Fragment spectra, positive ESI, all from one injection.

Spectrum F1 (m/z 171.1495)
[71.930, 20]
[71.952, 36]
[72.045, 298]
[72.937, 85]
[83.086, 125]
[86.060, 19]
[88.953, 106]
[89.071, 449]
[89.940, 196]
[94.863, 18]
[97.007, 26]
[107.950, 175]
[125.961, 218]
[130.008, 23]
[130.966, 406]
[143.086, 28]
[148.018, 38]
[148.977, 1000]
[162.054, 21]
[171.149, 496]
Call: Best ion formula, uncertain: C9H19N2O+. Some main peaks are unassigned, so the spectrum may be mixed. It comes off at 186 s.

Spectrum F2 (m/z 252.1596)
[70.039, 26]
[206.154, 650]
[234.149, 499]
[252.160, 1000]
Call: Likely formula C14H21NO3 ([M+H]+, ion C14H22NO3+). Estimated probability 0.82. It comes off at 183 s.
Structure candidates for C14H21NO3 [M+H]+, most likely first: CCN1C(=O)C2C3CC4C(OC1(C(C)C)C42)C3O 11%; CCCCN1CCC2C=CCC(C(=O)O)C2C1=O 4%; not listed 85%
Peak formulas, by exact mass: m/z 252.160 C14H22NO3+ precursor; m/z 234.149 C14H20NO2+; m/z 206.154 C13H20NO+

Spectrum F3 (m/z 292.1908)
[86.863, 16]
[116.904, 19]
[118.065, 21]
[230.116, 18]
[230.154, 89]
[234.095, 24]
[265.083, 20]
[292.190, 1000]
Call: Likely formula C17H25NO3 ([M+H]+, ion C17H26NO3+). Estimated probability 0.75. It comes off at 194 s.
Structure candidates for C17H25NO3 [M+H]+, most likely first: 1-hexyl-3-hydroxy-3-[(2R)-2-hydroxypropyl]indol-2-one, CCCCCCN1C(=O)C(O)(CC(C)O)c2ccccc21 18%; not listed 82%
Peak formulas, by exact mass: m/z 292.190 C17H26NO3+ precursor; m/z 230.154 C15H20NO+; m/z 118.065 C8H8N+

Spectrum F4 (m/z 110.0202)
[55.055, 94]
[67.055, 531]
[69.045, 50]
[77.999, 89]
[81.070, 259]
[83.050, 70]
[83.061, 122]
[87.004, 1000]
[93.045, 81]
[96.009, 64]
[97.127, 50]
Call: Reads as magnesium adduct ion (MgC2H4N3O+). A better scan would help confirm this. Estimated probability 0.90. It comes off at 184 s.

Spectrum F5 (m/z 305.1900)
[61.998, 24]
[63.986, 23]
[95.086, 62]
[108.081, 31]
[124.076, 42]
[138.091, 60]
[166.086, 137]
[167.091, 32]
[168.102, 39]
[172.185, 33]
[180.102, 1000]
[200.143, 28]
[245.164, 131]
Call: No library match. No formula scored well. By mass alone: 95.086 C7H11+. It comes off at 198 s.

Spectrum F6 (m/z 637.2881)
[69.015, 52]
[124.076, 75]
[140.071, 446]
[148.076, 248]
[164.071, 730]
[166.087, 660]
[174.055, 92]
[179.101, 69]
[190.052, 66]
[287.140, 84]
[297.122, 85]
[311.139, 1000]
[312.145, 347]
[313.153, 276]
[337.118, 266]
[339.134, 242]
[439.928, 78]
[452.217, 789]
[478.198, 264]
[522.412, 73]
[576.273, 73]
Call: Best ion formula, uncertain: C33H41N4O9+. A better scan would help confirm this. Estimated probability 0.70. It comes off at 187 s.
Peak formulas, by exact mass: m/z 478.198 C26H28N3O6+; m/z 452.217 C25H30N3O5+; m/z 339.134 C19H19N2O4+; m/z 337.118 C19H17N2O4+; m/z 312.145 C15H22NO6+; m/z 311.139 C18H19N2O3+; m/z 287.140 C16H19N2O3+; m/z 174.055 C10H8NO2+; m/z 166.087 C9H12NO2+; m/z 164.071 C9H10NO2+; m/z 148.076 C9H10NO+; m/z 140.071 C7H10NO2+; m/z 124.076 C7H10NO+

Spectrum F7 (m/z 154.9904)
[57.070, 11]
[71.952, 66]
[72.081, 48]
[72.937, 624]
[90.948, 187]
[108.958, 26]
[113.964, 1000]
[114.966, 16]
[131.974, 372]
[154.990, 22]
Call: Likely inorganic or metal-containing ion. Estimated probability 0.80. It comes off at 199 s.

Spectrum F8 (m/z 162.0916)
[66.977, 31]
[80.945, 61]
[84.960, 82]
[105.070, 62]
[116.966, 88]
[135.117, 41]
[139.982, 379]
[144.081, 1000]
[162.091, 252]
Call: [M+H]+ of C10H11NO, probably Indole-3-ethanol, OCCc1c[nH]c2ccccc12. Likely class: Indoles and derivatives. Estimated probability 0.72. It comes off at 191 s.
Structure candidates for C10H11NO [M+H]+, most likely first: Indole-3-ethanol, OCCc1c[nH]c2ccccc12 72%; not listed 28%
Peak formulas, by exact mass: m/z 162.091 C10H12NO+ precursor; m/z 144.081 C10H10N+; m/z 105.070 C8H9+

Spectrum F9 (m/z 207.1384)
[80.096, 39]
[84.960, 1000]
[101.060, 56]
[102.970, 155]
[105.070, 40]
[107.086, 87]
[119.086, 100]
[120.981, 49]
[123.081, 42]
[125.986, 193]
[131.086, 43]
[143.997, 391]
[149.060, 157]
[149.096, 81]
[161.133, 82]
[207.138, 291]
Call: Best ion formula, uncertain: C13H19O2+. A better scan would help confirm this. Some main peaks are unassigned, so the spectrum may be mixed. It comes off at 191 s.

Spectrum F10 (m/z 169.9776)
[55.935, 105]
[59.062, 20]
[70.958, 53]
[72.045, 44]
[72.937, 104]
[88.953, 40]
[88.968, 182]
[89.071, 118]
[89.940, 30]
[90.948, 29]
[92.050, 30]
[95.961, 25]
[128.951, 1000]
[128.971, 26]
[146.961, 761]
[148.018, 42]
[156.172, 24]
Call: Likely inorganic or metal-containing ion. Estimated probability 0.80. It comes off at 180 s.

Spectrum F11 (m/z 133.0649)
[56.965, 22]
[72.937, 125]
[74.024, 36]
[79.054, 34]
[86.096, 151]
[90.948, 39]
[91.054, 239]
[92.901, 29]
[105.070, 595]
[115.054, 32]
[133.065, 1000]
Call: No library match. No formula scored well. Losses from the precursor: CO to 105.070, C2H2O to 91.054. By mass alone: 115.054 C9H7+, 105.070 C8H9+, 91.054 C7H7+, 86.096 C5H12N+, 79.054 C6H7+. It comes off at 197 s.

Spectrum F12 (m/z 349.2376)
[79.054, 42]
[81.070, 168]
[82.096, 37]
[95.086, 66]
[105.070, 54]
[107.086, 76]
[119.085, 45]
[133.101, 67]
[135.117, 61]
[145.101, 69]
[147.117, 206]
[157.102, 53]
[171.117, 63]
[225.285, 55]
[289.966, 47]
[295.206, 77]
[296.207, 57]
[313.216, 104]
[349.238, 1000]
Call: Tentatively Alfadolone, CC12CC(=O)C3C(CCC4CC(O)CCC43C)C1CCC2C(=O)CO (C21H32O4, [M+H]+). Estimated probability 0.63. It comes off at 199 s.
Structure candidates for C21H32O4 [M+H]+, most likely first: Alfadolone, CC12CC(=O)C3C(CCC4CC(O)CCC43C)C1CCC2C(=O)CO 63%; CC(=O)C1(O)CCC2C3CCC4CC(O)CCC4(C)C3C(=O)CC21C 5%; CC12CCC(O)CC1CCC1C2CCC2(C)C1CC1OC12C(=O)CO 4%; not listed 28%
Peak formulas, by exact mass: m/z 349.238 C21H33O4+ precursor; m/z 313.216 C21H29O2+; m/z 295.206 C21H27O+; m/z 171.117 C13H15+; m/z 157.102 C12H13+; m/z 147.117 C11H15+; m/z 145.101 C11H13+; m/z 135.117 C10H15+; m/z 133.101 C10H13+; m/z 119.085 C9H11+; m/z 107.086 C8H11+; m/z 105.070 C8H9+; m/z 95.086 C7H11+; m/z 81.070 C6H9+; m/z 79.054 C6H7+

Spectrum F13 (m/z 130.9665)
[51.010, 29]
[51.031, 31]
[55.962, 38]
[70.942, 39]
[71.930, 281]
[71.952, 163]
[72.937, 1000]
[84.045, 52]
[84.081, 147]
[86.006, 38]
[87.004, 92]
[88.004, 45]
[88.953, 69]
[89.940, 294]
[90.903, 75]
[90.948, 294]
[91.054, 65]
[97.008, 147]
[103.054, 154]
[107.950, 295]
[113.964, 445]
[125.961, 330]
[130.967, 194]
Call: Likely inorganic or metal-containing ion. Estimated probability 0.80. It comes off at 200 s.

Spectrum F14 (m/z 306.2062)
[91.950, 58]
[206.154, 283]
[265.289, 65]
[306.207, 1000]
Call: Likely formula C18H27NO3 ([M+H]+, ion C18H28NO3+). Estimated probability 0.88. It comes off at 182 s.
Peak formulas, by exact mass: m/z 306.207 C18H28NO3+ precursor; m/z 206.154 C13H20NO+

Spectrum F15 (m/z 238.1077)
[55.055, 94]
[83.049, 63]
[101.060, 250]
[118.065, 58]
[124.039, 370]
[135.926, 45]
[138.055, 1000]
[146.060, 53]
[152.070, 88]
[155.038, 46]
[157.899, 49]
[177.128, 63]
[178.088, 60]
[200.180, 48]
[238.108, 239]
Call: Likely formula C12H16NO4 ([M]+, ion C12H16NO4+). Estimated probability 0.71. It comes off at 198 s.
Structure candidates for C12H16NO4 [M]+, most likely first: COC(=O)c1ccc[n+](CCCCC(=O)O)c1 (in silico) 19%; COC(=O)c1cccc[n+]1CCCCC(=O)O (in silico) 4%; not listed 77%
Peak formulas, by exact mass: m/z 238.108 C12H16NO4+ precursor; m/z 152.070 C8H10NO2+; m/z 146.060 C9H8NO+; m/z 138.055 C7H8NO2+; m/z 124.039 C6H6NO2+; m/z 118.065 C8H8N+; m/z 101.060 C5H9O2+; m/z 83.049 C5H7O+; m/z 55.055 C4H7+

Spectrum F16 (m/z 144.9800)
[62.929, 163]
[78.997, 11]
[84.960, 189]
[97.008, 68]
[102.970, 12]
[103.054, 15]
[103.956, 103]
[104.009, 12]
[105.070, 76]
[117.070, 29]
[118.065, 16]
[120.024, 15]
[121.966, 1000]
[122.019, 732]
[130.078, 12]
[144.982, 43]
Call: Likely inorganic or metal-containing ion. Estimated probability 0.80. It comes off at 179 s.

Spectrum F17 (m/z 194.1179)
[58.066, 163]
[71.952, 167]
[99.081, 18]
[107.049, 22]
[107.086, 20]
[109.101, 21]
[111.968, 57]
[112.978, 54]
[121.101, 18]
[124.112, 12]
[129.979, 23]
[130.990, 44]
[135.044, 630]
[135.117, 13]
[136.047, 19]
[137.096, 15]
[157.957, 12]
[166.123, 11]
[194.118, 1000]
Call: Likely formula C11H16NO2 ([M]+, ion C11H16NO2+). Estimated probability 0.80. It comes off at 179 s.
Structure candidates for C11H16NO2 [M]+, most likely first: (4-carboxyphenyl)methyl-trimethylazanium, C[N+](C)(C)Cc1ccc(C(=O)O)cc1 48%; (3-carboxyphenyl)methyl-trimethylazanium, C[N+](C)(C)Cc1cccc(C(=O)O)c1 3%; not listed 49%
Peak formulas, by exact mass: m/z 194.118 C11H16NO2+ precursor; m/z 135.044 C8H7O2+; m/z 58.066 C3H8N+

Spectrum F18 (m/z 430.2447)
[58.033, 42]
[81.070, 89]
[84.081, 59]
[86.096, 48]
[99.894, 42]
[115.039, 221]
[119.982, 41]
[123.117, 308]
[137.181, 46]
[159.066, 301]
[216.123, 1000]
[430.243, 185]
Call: [M+H]+ of C21H35NO8, probably COC(=O)CCC(=O)OCCN1C(C)(C)CC(OC(=O)CCC(=O)OC)CC1(C)C. Likely class: Carboxylic acids and derivatives. Estimated probability 0.76. It comes off at 188 s.
Structure candidates for C21H35NO8 [M+H]+, most likely first: COC(=O)CCC(=O)OCCN1C(C)(C)CC(OC(=O)CCC(=O)OC)CC1(C)C 76%; not listed 24%
Peak formulas, by exact mass: m/z 430.243 C21H36NO8+ precursor; m/z 216.123 C10H18NO4+; m/z 159.066 C7H11O4+ (piece *CCOC(=O)CCC(=O)OC); m/z 123.117 C9H15+; m/z 115.039 C5H7O3+ (piece *C(=O)CCC(=O)OC); m/z 86.096 C5H12N+; m/z 84.081 C5H10N+ tetrahydropyridinium (piperidine type); m/z 81.070 C6H9+

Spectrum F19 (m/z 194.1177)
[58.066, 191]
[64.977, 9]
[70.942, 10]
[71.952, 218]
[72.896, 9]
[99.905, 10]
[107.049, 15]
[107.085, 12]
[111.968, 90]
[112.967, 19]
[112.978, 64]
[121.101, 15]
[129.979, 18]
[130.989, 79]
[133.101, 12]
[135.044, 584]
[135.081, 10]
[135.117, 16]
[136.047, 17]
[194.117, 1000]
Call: Likely formula C11H16NO2 ([M]+, ion C11H16NO2+). Estimated probability 0.81. It comes off at 200 s.
Structure candidates for C11H16NO2 [M]+, most likely first: (4-carboxyphenyl)methyl-trimethylazanium, C[N+](C)(C)Cc1ccc(C(=O)O)cc1 48%; (3-carboxyphenyl)methyl-trimethylazanium, C[N+](C)(C)Cc1cccc(C(=O)O)c1 3%; not listed 49%
Peak formulas, by exact mass: m/z 194.117 C11H16NO2+ precursor; m/z 135.044 C8H7O2+; m/z 58.066 C3H8N+

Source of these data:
Organism or sample type: Rattus norvegicus
MS platform: Q Exactive
Preparation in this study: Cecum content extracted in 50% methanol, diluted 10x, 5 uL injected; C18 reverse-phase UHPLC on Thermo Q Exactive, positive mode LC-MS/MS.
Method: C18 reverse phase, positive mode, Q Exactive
Material: cecum
Setting: site MI
Extract: 50% MeOH
Project: CMI - SEED - Cecum Metabolomics
